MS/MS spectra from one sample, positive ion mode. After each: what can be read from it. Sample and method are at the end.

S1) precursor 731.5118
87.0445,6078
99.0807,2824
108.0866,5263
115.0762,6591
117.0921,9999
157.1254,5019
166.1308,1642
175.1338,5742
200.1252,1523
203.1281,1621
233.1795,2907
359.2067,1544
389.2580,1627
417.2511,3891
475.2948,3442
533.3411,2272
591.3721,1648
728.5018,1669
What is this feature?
By mass alone: 87.0445 C4H7O2+. RT = 9.5 min

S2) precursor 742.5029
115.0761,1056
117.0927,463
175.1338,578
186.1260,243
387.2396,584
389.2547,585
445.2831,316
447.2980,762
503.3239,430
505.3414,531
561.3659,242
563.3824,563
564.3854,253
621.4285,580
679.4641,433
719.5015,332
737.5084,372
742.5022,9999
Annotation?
Tentative formulas, best first: C40H73NO9P+ 0.37. RT = 9.5 min

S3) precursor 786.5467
117.0925,108 <C6H13O2+>
157.1041,81
175.1356,61
186.1281,71 <C13H16N+>
389.2555,126
447.2960,148
505.3404,111
563.3795,139
621.4260,126
679.4736,95
737.5084,58
786.5463,9999 <C44H78NNaO7P+ (precursor)>
Identity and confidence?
Best ion formula, uncertain: C44H78NNaO7P+. This ion alone may not settle the call. (p = 0.69). RT = 9.6 min

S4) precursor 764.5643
87.0441,2922 <C4H7O2+>
99.0809,3657 <C6H11O+>
108.0861,9525
115.0757,5165 <C6H11O2+>
117.0917,9999 <C6H13O2+>
137.1080,4057
157.1234,4372 <C9H17O2+>
159.1400,854 <C9H19O2+>
166.1293,2578
175.1346,9921 <C9H19O3+>
176.1386,881
195.1509,922
233.1775,4643
251.1880,830
291.2213,1161
309.2328,864
367.2726,1363
425.3180,950 <C25H46O3P+>
What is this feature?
A weak lead: PC O-36:6, C44H78NO7P, [M+H]+. This scan alone may not settle the call. (p = 0.66). RT = 9.6 min

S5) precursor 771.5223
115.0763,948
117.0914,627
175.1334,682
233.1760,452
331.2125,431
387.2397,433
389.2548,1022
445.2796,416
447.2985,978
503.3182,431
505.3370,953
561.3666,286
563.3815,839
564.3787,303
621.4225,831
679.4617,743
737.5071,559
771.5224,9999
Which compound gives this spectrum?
Unassigned. RT = 9.7 min

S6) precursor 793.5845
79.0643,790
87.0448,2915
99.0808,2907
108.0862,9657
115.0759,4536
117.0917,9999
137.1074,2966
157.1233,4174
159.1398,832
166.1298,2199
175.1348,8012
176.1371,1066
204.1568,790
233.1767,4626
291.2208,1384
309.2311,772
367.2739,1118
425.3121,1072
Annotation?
By mass alone: 159.1398 C9H19O2+, 87.0448 C4H7O2+. RT = 9.8 min

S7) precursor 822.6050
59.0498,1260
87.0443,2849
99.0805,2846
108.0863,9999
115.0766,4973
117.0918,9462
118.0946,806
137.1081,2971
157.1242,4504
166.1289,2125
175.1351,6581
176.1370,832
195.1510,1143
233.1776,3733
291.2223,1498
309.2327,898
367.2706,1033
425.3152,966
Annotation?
By mass alone: 157.1242 C9H17O2+, 137.1081 C8H13N2+, 87.0443 C4H7O2+, 59.0498 C3H7O+. RT = 10.0 min

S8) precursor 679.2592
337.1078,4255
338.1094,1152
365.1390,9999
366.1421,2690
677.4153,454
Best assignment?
Tentative formulas, best first: C33H43O15+ 0.27. RT = 10.1 min

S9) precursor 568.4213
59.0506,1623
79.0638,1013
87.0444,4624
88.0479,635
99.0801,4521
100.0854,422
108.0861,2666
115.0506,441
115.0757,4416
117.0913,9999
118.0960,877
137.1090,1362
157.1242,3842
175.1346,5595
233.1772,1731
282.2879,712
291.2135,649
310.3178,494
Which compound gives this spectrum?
By mass alone: 157.1242 C9H17O2+, 137.1090 C8H13N2+, 87.0444 C4H7O2+, 59.0506 C3H7O+. RT = 10.2 min

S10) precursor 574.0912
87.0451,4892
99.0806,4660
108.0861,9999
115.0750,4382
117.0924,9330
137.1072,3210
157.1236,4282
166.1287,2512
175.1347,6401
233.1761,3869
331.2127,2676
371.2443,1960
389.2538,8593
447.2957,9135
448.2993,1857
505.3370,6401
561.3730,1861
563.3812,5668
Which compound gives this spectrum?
By mass alone: 87.0451 C4H7O2+. RT = 10.2 min

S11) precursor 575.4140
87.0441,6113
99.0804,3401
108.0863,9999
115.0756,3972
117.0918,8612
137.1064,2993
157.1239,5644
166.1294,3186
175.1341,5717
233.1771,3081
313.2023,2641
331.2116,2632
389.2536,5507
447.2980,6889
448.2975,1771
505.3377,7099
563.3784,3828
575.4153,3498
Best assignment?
By mass alone: 87.0441 C4H7O2+. RT = 10.2 min

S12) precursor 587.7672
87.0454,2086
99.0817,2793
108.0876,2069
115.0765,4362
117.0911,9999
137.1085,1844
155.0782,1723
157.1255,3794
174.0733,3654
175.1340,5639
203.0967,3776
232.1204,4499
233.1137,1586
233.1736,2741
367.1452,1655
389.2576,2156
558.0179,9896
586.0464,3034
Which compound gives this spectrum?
By mass alone: 137.1085 C8H13N2+, 87.0454 C4H7O2+. RT = 10.3 min

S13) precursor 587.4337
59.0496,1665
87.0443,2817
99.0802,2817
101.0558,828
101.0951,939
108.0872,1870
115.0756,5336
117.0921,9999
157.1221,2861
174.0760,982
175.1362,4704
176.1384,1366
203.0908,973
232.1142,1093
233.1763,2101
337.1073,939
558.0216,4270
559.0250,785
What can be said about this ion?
By mass alone: 87.0443 C4H7O2+, 59.0496 C3H7O+. RT = 10.4 min

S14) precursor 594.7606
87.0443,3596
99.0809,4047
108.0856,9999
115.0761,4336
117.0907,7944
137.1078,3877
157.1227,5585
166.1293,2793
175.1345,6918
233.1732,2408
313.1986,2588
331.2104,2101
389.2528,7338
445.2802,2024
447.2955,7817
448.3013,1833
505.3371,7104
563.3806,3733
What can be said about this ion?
By mass alone: 87.0443 C4H7O2+. RT = 10.4 min

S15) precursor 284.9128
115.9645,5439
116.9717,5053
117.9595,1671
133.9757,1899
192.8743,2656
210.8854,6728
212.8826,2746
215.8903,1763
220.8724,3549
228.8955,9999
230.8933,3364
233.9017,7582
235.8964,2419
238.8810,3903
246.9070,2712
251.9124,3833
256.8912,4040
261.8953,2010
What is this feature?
Reads as inorganic or metal-containing ion. (p = 0.80). RT = 10.4 min

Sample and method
Organism: Homo sapiens
Instrument: maXis
Study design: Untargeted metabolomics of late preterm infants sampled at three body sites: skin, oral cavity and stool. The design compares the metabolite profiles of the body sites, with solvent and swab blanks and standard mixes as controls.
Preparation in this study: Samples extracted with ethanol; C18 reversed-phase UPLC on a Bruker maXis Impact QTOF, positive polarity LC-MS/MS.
Material: skin swab
Method: C18 RP-UPLC maXis Impact positive mode
Clinical group: healthy late preterm infant
Repository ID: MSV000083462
